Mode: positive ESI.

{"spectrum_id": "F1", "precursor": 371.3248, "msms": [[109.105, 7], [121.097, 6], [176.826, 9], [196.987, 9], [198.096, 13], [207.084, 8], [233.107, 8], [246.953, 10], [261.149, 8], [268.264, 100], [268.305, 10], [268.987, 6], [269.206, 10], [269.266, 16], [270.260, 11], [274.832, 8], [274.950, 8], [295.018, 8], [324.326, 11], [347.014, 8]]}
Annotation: Composition C21H43N2O3+; not identified further. This scan alone may not settle the call. tR 6.1 min.
Peak formulas, by exact mass: 268.264 C17H34NO+; 121.097 C4H13N2O2+

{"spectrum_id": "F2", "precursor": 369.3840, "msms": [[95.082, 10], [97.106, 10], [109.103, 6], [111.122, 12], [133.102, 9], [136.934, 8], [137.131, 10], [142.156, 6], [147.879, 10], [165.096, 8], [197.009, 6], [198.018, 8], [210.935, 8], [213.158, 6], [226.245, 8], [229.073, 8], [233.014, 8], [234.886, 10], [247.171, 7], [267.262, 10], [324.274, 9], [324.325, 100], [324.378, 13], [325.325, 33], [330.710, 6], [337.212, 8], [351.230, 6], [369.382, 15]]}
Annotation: Tentative composition C23H49N2O+. tR 7.9 min.
Peak formulas, by exact mass: 369.382 C23H49N2O+ (precursor); 324.325 C21H42NO+ (loss of C2H7N); 133.102 C10H13+
Chance of each structure for C23H48N2O [M+H]+: Stearamidopropyl dimethylamine, CCCCCCCCCCCCCCCCCC(=O)NCCCN(C)C (0.46); N-[3-(dimethylamino)propyl]-16-methylheptadecanamide, CC(C)CCCCCCCCCCCCCCC(=O)NCCCN(C)C (0.17); N-[1-(dimethylamino)propan-2-yl]octadecanamide, CCCCCCCCCCCCCCCCCC(=O)NC(C)CN(C)C (0.03); something else (0.34)

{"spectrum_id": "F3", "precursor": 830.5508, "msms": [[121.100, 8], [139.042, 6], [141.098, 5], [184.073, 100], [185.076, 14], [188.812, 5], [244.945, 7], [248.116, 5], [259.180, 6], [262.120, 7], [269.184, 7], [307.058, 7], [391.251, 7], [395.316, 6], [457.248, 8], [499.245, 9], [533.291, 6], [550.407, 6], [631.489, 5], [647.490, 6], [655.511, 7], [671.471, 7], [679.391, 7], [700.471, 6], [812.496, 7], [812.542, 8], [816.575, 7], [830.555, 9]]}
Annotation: Tentative composition C44H81NO11P+. tR 8.6 min.
Peak formulas, by exact mass: 830.555 C44H81NO11P+ (precursor); 812.542 C44H79NO10P+ (loss of H2O); 700.471 C41H67NO6P+; 655.511 C38H71O8+; 647.490 C39H67O7+; 499.245 C25H40O8P+; 395.316 C24H43O4+; 307.058 C11H16O8P+; 262.120 C11H21NO4P+; 184.073 C5H15NO4P+

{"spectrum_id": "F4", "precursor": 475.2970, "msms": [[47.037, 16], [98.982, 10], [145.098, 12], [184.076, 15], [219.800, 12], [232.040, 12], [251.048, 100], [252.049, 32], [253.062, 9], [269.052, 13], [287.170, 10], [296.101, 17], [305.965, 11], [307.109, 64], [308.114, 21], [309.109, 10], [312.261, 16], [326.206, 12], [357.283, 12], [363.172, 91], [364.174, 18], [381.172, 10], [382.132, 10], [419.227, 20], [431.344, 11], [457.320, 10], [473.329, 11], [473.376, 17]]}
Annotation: Composition C28H44O4P+; not identified further. tR 8.7 min.

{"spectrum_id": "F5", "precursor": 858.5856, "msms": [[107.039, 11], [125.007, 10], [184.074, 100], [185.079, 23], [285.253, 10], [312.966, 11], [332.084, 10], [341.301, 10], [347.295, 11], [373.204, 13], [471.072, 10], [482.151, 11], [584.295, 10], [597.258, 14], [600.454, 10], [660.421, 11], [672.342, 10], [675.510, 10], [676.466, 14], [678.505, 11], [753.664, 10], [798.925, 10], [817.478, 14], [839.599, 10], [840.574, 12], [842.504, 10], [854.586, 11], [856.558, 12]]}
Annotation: Ion C46H85NO11P+, likely [M+H]+ of C46H84NO11P; structure open. Class: Glycerophospholipids. tR 8.8 min.
Peak formulas, by exact mass: 840.574 C46H83NO10P+ (loss of H2O); 675.510 C41H72O5P+; 660.421 C34H63NO9P+; 373.204 C25H27NO2+•; 347.295 C23H39O2+; 184.074 C5H15NO4P+

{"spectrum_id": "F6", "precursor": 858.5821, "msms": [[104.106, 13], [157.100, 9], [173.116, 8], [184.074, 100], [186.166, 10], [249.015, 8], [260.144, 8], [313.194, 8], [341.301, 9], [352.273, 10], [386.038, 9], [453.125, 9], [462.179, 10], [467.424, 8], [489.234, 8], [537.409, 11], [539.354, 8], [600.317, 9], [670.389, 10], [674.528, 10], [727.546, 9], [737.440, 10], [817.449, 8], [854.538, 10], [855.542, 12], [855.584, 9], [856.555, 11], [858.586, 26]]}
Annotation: Tentative composition C46H85NO11P+. Class: Glycerophospholipids. tR 8.9 min.
Peak formulas, by exact mass: 858.586 C46H85NO11P+ (precursor); 674.528 C41H73NO4P+; 537.409 C32H58O4P+; 467.424 C33H55O+; 260.144 C19H18N+; 249.015 C8H10O7P+; 184.074 C5H15NO4P+; 157.100 C12H13+

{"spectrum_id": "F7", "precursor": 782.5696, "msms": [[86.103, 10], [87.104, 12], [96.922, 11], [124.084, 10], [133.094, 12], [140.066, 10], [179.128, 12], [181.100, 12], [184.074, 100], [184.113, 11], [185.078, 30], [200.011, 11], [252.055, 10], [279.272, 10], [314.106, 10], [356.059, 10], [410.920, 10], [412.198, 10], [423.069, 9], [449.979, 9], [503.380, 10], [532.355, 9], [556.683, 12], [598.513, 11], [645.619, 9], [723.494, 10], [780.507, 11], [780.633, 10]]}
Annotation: Ion C44H81NO8P+, likely [M+H]+ of C44H80NO8P; structure open. Class: Glycerophospholipids. tR 9.3 min.
Peak formulas, by exact mass: 723.494 C41H72O8P+ (loss of C3H9N); 645.619 C43H81O3+; 314.106 C18H19O3P+•; 200.011 C7H7NO4P+; 184.113 C13H14N+; 184.074 C5H15NO4P+; 181.100 C7H18O3P+; 179.128 C8H19O4+

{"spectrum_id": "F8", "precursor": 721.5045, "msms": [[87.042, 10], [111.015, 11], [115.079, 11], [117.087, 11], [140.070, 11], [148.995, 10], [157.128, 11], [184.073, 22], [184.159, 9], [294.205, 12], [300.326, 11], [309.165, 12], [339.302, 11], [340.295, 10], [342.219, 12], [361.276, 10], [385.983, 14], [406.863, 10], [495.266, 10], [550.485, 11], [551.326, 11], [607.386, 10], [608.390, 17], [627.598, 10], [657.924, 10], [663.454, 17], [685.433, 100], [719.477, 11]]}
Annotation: Tentative composition C44H70N2O4P+. This ion alone may not settle the call. Some main peaks are unassigned, so the spectrum may be mixed. tR 9.6 min.

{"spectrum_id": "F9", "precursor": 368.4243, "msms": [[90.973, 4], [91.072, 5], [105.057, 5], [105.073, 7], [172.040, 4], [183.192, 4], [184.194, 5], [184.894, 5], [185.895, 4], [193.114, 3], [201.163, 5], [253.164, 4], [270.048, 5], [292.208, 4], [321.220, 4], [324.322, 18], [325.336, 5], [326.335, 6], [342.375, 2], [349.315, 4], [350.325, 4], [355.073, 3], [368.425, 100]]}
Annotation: Tentative composition C25H54N+. This scan alone may not settle the call. tR 10.0 min.

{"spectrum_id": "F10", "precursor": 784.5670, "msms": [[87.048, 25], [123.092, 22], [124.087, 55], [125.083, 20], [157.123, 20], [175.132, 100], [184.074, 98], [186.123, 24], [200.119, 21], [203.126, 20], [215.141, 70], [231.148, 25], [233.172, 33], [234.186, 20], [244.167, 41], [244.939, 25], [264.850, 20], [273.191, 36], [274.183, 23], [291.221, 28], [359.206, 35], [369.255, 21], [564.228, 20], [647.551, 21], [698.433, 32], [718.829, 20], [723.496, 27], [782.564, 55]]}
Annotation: Fragments with one fitting formula: 157.123 C9H17O2+, 123.092 C7H11N2+. tR 10.1 min.

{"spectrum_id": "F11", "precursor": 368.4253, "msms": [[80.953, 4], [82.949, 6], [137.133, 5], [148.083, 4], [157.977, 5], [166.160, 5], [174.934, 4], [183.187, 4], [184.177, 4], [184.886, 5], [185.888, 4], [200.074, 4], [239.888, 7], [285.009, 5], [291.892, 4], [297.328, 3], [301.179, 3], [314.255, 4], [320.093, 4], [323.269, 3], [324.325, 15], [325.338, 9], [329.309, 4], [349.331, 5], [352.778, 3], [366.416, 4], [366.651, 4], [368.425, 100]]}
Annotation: Tentative composition C25H54N+. This scan alone may not settle the call. tR 10.5 min.

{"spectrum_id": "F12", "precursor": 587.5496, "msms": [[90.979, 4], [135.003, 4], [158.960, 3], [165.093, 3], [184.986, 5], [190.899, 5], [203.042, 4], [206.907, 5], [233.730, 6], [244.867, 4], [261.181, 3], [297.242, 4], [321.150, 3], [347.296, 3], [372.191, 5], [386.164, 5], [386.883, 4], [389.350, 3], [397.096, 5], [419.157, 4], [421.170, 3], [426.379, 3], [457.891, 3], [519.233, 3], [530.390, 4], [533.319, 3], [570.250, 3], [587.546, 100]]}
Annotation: Tentative composition C36H72N2NaO2+. This ion alone may not settle the call. tR 10.6 min.

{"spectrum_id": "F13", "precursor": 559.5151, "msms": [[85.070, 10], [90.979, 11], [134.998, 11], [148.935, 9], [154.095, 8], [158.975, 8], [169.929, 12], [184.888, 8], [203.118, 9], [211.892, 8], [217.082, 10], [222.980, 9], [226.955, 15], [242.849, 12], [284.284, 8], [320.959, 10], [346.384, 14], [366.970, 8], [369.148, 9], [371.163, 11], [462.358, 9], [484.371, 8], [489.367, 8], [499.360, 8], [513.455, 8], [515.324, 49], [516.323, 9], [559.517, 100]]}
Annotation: Tentative composition C34H68N2NaO2+. This ion alone may not settle the call. tR 11.2 min.

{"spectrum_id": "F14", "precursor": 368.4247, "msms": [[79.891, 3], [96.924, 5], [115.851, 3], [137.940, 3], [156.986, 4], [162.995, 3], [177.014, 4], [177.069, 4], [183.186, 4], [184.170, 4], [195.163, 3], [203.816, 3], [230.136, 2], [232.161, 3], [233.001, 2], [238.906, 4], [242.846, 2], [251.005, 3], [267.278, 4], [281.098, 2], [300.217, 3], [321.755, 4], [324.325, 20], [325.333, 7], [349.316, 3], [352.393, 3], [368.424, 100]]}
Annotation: Tentative composition C25H54N+. tR 12.1 min.

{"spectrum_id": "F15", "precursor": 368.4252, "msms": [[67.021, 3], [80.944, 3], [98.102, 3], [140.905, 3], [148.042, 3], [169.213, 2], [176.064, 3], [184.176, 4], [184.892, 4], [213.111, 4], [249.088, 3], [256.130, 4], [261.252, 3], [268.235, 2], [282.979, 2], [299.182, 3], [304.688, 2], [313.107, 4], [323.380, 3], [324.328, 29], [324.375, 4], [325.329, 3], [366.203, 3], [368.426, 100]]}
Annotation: Tentative composition C25H54N+. This scan alone may not settle the call. tR 12.7 min.

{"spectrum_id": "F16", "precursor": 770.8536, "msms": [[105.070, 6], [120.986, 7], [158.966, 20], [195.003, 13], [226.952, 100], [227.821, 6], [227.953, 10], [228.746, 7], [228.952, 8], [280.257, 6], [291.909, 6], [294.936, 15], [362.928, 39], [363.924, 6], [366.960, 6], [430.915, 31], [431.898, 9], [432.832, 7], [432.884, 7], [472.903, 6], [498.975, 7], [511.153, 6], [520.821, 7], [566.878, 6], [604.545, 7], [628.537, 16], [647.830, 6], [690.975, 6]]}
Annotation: Reads as salt cluster ion (C11H7O18F6Na10+). This scan alone may not settle the call. tR 13.2 min.

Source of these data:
Sample origin: Mus musculus
Mass spectrometer: maXis
Method: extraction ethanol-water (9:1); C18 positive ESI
Sex: female
Extract: ethanol-water (9:1)
Genotype: specific pathogen free
Health: healthy
Dataset: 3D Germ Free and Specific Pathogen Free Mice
